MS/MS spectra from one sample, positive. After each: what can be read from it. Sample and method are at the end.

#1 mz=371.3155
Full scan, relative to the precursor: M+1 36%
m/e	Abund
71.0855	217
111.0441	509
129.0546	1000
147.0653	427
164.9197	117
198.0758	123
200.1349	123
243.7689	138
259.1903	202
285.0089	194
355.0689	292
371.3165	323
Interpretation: Likely Di(2-ethylhexyl) adipate, CCCCC(CC)COC(=O)CCCCC(=O)OCC(CC)CCCC (C22H42O4, [M+H]+). (p = 0.71). tR 666 s. Collision energy 21.
Ranked candidates for C22H42O4 [M+H]+: Di(2-ethylhexyl) adipate, CCCCC(CC)COC(=O)CCCCC(=O)OCC(CC)CCCC 71%; Dioctyl adipate, CCCCCCCCOC(=O)CCCCC(=O)OCCCCCCCC 7%; not listed 22%
Peak assignments: 371.3165 = precursor; 259.1903 = C14H27O4+ (piece *OC(=O)CCCCC(=O)OCC(CC)CCCC); 147.0653 = C6H11O4+; 129.0546 = C6H9O3+; 111.0441 = C6H7O2+; 71.0855 = C5H11+

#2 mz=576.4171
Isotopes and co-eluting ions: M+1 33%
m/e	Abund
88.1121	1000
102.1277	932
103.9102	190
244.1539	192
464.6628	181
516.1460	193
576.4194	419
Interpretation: Ranked ion formulas (unconfirmed): C34H59NO4P+ (65% of fragment height). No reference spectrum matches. tR 669 s. Collision energy 21.

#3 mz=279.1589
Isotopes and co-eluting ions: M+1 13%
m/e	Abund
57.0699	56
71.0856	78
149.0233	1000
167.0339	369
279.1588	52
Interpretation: [M+H]+ of C16H22O4; best candidate, uncertain: MEHP, CCCCC(CC)COC(=O)c1ccccc1C(=O)O. Class: Benzene and substituted derivatives. (p = 0.67). tR 668 s. Collision energy 21.
Ranked candidates for C16H22O4 [M+H]+: MEHP, CCCCC(CC)COC(=O)c1ccccc1C(=O)O 67%; Octyl hydrogen phthalate, CCCCCCCCOC(=O)c1ccccc1C(=O)O 4%; not listed 29%
Peak assignments: 279.1588 = precursor; 167.0339 = C8H7O4+ (loss of C8H16); 149.0233 = C8H5O3+ (loss of C8H18O); 71.0856 = C5H11+; 57.0699 = C4H9+

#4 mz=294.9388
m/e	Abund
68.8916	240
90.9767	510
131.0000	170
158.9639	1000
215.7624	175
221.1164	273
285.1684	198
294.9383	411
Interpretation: Likely salt cluster ion: C4O4F6Na3+. (p = 0.95). tR 667 s. Collision energy 21.

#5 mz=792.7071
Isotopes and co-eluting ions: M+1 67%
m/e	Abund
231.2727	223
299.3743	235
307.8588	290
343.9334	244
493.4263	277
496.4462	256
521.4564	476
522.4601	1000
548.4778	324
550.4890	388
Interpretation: Composition C49H94NO6+; not identified further. tR 664 s. Collision energy 21.

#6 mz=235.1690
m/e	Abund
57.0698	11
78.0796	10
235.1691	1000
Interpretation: Ion C15H23O2+, likely [M+H]+ of C15H22O2; structure open. A better scan would help confirm this. (p = 0.73). tR 665 s. Collision energy 21.
Ranked candidates for C15H22O2 [M+H]+: 3,5-Ditert-butyl-4-hydroxybenzaldehyde, CC(C)(C)c1cc(C=O)cc(C(C)(C)C)c1O 32%; 3,5-Di-tert-butylsalicylaldehyde, CC(C)(C)c1cc(C=O)c(O)c(C(C)(C)C)c1 8%; not listed 60%
Peak assignments: 235.1691 = precursor; 57.0698 = C4H9+ (loss of C11H14O2)

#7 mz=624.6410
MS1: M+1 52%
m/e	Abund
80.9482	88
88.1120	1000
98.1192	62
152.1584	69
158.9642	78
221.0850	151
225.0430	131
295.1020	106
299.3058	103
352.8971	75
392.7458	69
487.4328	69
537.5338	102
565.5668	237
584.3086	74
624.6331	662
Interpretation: Losses from the precursor: C3H9N to 565.5668. Ranked ion formulas (unconfirmed): C39H82N3O2+ (40% of fragment height). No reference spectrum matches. tR 664 s. Collision energy 21.

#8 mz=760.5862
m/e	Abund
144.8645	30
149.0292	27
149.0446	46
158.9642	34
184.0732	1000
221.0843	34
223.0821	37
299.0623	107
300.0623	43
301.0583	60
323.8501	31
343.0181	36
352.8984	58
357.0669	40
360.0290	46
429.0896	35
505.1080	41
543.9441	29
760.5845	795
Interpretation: Ion C42H83NO8P+, likely [M+H]+ of C42H82NO8P; structure open. (p = 0.86) The spectrum may be mixed. tR 669 s. Collision energy 21.
Peak assignments: 760.5845 = precursor; 184.0732 = C5H15NO4P+; 149.0446 = C5H9O5+

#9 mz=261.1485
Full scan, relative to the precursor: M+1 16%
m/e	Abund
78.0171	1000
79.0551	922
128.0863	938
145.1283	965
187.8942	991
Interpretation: Ion formula probably C16H21O3+. A better scan would help confirm this. tR 665 s. Collision energy 21.

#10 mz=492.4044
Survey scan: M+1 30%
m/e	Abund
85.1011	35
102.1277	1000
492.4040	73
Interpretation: Ion formula probably C30H54NO4+. A better scan would help confirm this. (p = 0.80). tR 667 s. Collision energy 21.

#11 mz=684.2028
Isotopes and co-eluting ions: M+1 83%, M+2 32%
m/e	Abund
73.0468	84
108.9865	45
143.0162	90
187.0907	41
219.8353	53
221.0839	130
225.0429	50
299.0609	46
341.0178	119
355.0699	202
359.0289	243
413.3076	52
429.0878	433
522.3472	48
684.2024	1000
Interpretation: Reads as siloxane background ion. (p = 0.95). tR 664 s. Collision energy 21.

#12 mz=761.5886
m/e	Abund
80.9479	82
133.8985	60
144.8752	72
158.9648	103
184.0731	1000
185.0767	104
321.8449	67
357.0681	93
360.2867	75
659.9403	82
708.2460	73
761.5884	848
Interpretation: Likely the lipid PC 34:1 (C42H82NO8P, [M+H]+). The selected precursor is its M+1 isotope peak. (p = 0.87) The spectrum may be mixed. tR 668 s. Collision energy 21.

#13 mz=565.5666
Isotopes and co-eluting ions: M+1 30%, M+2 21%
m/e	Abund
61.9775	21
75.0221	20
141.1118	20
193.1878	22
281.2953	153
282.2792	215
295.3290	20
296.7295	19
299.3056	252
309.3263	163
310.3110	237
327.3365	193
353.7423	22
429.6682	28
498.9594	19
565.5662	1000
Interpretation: Likely N-[2-(hexadecanoylamino)ethyl]octadecanamide, CCCCCCCCCCCCCCCCCC(=O)NCCNC(=O)CCCCCCCCCCCCCCC or a close isomer (C36H72N2O2, [M+H]+). (p = 0.71). tR 667 s. Collision energy 21.
Ranked candidates for C36H72N2O2 [M+H]+: N-[2-(hexadecanoylamino)ethyl]octadecanamide, CCCCCCCCCCCCCCCCCC(=O)NCCNC(=O)CCCCCCCCCCCCCCC 71%; not listed 29%
Peak assignments: 565.5662 = precursor; 327.3365 = C20H43N2O+; 310.3110 = C20H40NO+; 309.3263 = C20H41N2+; 299.3056 = C18H39N2O+; 282.2792 = C18H36NO+; 281.2953 = C18H37N2+

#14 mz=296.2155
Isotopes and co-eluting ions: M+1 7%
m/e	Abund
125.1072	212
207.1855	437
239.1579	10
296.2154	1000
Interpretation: Ion formula probably C16H30N3S+. (p = 0.52). tR 665 s. Collision energy 21.
Peak assignments: 296.2154 = precursor; 207.1855 = C13H23N2+ (loss of C3H7NS); 125.1072 = C7H13N2+ (loss of C9H17NS)

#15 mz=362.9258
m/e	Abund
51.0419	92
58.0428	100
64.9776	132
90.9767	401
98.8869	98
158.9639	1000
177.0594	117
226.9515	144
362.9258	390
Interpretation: Likely salt cluster ion: C5H5O10Na6+. (p = 0.97). tR 668 s. Collision energy 21.

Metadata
Source: Homo sapiens; human cytomegalovirus
MS platform: Thermo Orbitrap Exploris 240
Sample metadata: method: positive mode, reversed phase C18; treatment: HCMV infection with vehicle (water); strain: primary human foreskin fibroblasts (HFF); material: cultured primary fibroblast cells; time: 72 hours post infection; chromatography: Reversed phase; Phenomenex Kinetex C18 (100 x 2.1mm,2.6um)
Dataset: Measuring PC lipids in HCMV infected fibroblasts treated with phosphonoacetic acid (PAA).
